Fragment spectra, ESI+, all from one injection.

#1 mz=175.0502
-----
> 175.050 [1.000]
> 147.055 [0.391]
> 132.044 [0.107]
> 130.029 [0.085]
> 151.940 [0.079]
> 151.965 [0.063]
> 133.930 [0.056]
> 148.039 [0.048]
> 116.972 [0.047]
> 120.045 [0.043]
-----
Ion formula probably C9H7N2O2+. This spectrum alone may not be enough to confirm it. (p = 0.84). RT 14.0 min.
Possible structures for C9H6N2O2 [M+H]+ (probability): Toluene diisocyanate, Cc1ccc(N=C=O)cc1N=C=O 53%; toluene 2,6-diisocyanate, Cc1c(N=C=O)cccc1N=C=O 8%; not listed 39%
Peak formulas, by exact mass: m/z 175.050 precursor; m/z 148.039 C8H6NO2+ (HCN lost); m/z 147.055 C8H7N2O+ (CO lost); m/z 132.044 C8H6NO+ (HNCO lost); m/z 120.045 C7H6NO+ (C2HNO lost)

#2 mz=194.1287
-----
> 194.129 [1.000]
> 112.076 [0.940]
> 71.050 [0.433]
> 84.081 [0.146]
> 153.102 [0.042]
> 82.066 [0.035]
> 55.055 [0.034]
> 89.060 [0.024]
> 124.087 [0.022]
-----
Likely formula C10H15N3O ([M+H]+, ion C10H16N3O+). (p = 0.71). RT 15.3 min.
Peak formulas, by exact mass: m/z 194.129 precursor; m/z 153.102 C8H13N2O+ (C2H3N lost); m/z 112.076 C6H10NO+ (C4H6N2 lost); m/z 84.081 C5H10N+; m/z 71.050 C4H7O+

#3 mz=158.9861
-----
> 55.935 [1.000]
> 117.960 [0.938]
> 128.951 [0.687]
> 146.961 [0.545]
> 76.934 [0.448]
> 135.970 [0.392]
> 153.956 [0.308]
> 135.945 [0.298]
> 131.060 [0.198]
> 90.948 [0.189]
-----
Likely inorganic or metal-containing ion. (p = 0.80). RT 14.0 min.

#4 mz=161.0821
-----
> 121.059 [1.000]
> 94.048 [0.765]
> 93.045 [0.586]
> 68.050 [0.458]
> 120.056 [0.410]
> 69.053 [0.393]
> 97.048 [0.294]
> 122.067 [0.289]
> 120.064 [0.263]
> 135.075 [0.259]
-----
Ion formula probably C8H9N4+. Much of the strong signal is not assigned to this ion. RT 15.7 min.

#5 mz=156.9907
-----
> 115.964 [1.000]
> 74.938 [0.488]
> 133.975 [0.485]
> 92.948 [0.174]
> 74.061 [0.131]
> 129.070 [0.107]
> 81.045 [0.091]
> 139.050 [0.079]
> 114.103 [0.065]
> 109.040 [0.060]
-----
Likely inorganic or metal-containing ion. (p = 0.80). RT 14.0 min.

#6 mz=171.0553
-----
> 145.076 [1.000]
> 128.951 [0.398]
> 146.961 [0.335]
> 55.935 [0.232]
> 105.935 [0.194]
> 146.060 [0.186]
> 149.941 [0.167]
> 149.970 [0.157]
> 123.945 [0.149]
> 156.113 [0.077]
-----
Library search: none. No confident formula. RT 14.0 min.

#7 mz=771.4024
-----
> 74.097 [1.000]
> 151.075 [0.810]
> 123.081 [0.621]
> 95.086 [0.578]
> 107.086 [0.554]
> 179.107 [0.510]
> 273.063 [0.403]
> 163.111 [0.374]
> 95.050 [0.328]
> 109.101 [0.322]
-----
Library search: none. No confident formula. Low-mass fragments fit 123.081 C8H11O+, 109.101 C8H13+, 107.086 C8H11+, 95.086 C7H11+, 95.050 C6H7O+, 74.097 C4H12N+. RT 11.4 min.

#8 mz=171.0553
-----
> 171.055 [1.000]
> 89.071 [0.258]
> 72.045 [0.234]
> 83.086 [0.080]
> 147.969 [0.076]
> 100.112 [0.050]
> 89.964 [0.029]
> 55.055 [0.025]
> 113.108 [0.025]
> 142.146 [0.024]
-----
Composition C10H7N2O+; not identified further. May be an in-source fragment. RT 14.6 min.

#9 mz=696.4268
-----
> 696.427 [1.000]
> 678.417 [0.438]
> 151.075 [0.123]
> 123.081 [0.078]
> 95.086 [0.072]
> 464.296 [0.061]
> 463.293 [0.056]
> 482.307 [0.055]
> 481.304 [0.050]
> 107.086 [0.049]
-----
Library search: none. Candidate ion formulas, none certain: C44H58NO6+ (score 0.85, explains 91%). Under C44H58NO6+: fragments: 678.417 C44H56NO5+, 482.307 C33H40NO2+, 464.296 C33H38NO+, 151.075 C9H11O2+, 123.081 C8H11O+, 107.086 C8H11+, 95.086 C7H11+. Mass differences fit H2O to 678.417. RT 11.5 min.

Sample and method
Acquired on: Q Exactive HF
Preparation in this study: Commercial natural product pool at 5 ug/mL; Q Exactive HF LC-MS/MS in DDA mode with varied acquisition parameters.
Method: DDA, isotope exclusion off
Material: commercial natural products pool
Dose: 5 ug/mL
Dataset: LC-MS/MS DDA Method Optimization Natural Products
